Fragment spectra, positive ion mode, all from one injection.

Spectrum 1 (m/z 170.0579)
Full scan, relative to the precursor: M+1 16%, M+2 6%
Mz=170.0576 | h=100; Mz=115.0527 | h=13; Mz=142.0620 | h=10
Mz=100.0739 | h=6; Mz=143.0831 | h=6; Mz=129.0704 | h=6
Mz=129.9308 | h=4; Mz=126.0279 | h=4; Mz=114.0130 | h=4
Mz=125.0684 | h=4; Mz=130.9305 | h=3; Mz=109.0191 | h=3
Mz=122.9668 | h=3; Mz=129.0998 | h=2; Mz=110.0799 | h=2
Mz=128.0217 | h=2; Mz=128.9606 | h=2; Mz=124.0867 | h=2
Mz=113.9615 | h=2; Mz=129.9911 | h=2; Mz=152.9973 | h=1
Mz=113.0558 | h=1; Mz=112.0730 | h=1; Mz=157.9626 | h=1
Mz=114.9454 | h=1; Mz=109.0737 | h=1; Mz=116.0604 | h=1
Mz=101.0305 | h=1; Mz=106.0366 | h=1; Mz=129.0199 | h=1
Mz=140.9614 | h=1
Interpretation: Composition C11H8NO+; not identified further. This scan alone may not settle the call. tR 3.7 min. Energy setting: 11.

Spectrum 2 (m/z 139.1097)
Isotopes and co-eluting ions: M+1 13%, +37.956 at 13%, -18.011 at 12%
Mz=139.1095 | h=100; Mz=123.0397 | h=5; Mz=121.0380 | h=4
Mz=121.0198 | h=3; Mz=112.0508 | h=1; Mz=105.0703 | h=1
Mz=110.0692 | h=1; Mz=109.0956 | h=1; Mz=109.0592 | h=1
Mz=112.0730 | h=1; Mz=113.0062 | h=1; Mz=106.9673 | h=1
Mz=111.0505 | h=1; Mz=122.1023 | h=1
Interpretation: Best ion formula, uncertain: C9H15O+. This scan alone may not settle the call. tR 2.9 min. Energy setting: 9.

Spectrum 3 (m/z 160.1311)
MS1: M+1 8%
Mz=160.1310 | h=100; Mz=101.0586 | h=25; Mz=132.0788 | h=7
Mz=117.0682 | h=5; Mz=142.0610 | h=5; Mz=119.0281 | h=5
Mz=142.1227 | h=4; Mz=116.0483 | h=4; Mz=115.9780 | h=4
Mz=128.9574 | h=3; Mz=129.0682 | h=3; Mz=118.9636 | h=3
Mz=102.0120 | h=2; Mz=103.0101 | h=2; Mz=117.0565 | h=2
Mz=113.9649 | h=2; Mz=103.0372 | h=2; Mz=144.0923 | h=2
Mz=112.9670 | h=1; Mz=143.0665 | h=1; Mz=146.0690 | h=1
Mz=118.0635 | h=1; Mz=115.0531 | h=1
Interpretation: Composition C8H18NO2+; not identified further. This scan alone may not settle the call. tR 3.2 min. Energy setting: 10.

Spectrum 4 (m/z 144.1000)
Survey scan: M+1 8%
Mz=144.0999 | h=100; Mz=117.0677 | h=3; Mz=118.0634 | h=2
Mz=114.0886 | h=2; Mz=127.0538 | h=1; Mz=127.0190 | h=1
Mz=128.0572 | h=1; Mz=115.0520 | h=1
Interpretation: Best ion formula, uncertain: C7H14NO2+. This scan alone may not settle the call. tR 3.2 min. Energy setting: 9.

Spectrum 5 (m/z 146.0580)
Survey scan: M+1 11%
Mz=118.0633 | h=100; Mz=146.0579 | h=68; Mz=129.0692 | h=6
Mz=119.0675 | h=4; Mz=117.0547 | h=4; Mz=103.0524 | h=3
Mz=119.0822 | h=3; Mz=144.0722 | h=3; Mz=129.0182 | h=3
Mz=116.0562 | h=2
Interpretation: Composition C9H8NO+; not identified further. This scan alone may not settle the call. tR 3.7 min. Energy setting: 9.
Peaks: 146.0579 = C9H8NO+ precursor; 118.0633 = C8H8N+ (CO lost)

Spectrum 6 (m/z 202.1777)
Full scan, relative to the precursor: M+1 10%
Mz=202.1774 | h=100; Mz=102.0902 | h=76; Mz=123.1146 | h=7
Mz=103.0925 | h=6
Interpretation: [M+H]+ of C11H23NO2, probably 4-Hydroxy-1-(2-hydroxyethyl)-2,2,6,6-tetramethylpiperidine, CC1(C)CC(O)CC(C)(C)N1CCO. tR 3.1 min. Energy setting: 14.
Peaks: 202.1774 = C11H24NO2+ precursor; 123.1146 = C9H15+ (C2H9NO2 lost); 102.0902 = C5H12NO+ (C6H12O lost)
Possible structures for C11H23NO2 [M+H]+ (probability): 4-Hydroxy-1-(2-hydroxyethyl)-2,2,6,6-tetramethylpiperidine, CC1(C)CC(O)CC(C)(C)N1CCO (71%); 1-(2-hydroxyethyl)-2,2,5,6-tetramethylpiperidin-4-ol, CC1C(O)CC(C)(C)N(CCO)C1C (3%); something else (26%)

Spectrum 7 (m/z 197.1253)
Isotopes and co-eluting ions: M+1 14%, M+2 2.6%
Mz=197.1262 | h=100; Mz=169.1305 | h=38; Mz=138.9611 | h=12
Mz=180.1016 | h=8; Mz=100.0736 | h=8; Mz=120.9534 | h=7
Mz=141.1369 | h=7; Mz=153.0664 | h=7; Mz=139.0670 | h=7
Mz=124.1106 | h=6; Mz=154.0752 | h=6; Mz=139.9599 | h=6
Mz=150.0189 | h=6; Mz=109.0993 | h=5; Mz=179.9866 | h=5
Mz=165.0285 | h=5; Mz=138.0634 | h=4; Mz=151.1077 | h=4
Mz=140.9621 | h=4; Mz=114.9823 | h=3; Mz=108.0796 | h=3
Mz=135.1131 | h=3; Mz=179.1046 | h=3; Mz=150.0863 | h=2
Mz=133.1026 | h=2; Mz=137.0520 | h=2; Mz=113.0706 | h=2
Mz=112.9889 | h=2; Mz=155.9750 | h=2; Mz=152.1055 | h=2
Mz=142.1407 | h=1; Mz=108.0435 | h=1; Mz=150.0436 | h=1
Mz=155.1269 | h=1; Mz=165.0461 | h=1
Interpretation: Neutral losses: CO to 169.1305. Fragments with one fitting formula: 141.1369 C8H17N2+, 124.1106 C8H14N+, 109.0993 C8H13+. tR 3.1 min. Energy setting: 13.

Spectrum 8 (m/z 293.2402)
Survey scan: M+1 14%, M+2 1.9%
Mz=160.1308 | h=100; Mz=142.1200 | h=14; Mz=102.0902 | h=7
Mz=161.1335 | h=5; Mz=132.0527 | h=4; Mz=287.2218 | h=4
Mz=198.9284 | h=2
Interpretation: Tentatively Edetol, CC(O)CN(CCN(CC(C)O)CC(C)O)CC(C)O (C14H32N2O4, [M+H]+). tR 3.6 min. Energy setting: 21.
Peaks: 160.1308 = C8H18NO2+ (C6H15NO2 lost); 142.1200 = C8H16NO+ (C6H17NO3 lost); 102.0902 = C5H12NO+ (C9H21NO3 lost)
Possible structures for C14H32N2O4 [M+H]+ (probability): Edetol, CC(O)CN(CCN(CC(C)O)CC(C)O)CC(C)O (52%); something else (48%)

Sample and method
Organism or sample type: Homo sapiens
Mass spectrometer: Agilent 6550 QTOF
Sample: method: RPLC positive mode; material: follicular fluid; sample source: Follicular fluid; fertility status: Control
Data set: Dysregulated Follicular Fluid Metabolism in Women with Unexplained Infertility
